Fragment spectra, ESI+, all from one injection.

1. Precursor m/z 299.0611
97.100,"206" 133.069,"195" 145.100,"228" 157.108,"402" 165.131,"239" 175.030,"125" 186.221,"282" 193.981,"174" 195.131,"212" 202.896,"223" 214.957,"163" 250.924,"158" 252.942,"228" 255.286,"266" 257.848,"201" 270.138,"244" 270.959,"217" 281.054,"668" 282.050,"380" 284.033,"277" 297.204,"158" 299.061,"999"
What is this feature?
Low-mass fragments fit 97.100 C7H13+. No confident formula. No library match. Retention 355 s.

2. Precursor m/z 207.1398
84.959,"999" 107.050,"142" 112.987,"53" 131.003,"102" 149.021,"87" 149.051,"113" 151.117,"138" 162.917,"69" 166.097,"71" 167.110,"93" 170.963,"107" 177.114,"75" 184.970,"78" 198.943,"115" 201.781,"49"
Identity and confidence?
Low-mass fragments fit 107.050 C7H7O+. No confident formula. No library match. Retention 298 s.

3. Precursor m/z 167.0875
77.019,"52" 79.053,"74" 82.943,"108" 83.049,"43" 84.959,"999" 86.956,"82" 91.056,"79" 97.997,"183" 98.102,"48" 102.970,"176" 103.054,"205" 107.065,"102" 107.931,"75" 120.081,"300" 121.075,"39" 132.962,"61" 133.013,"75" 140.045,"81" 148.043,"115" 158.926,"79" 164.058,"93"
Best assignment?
Low-mass fragments fit 79.053 C6H7+. No confident formula. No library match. Retention 214 s.

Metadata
MS platform: maXis
Sample: run type: blank; method: polar C18 reverse phase, positive ESI, maXis Q-ToF
Study: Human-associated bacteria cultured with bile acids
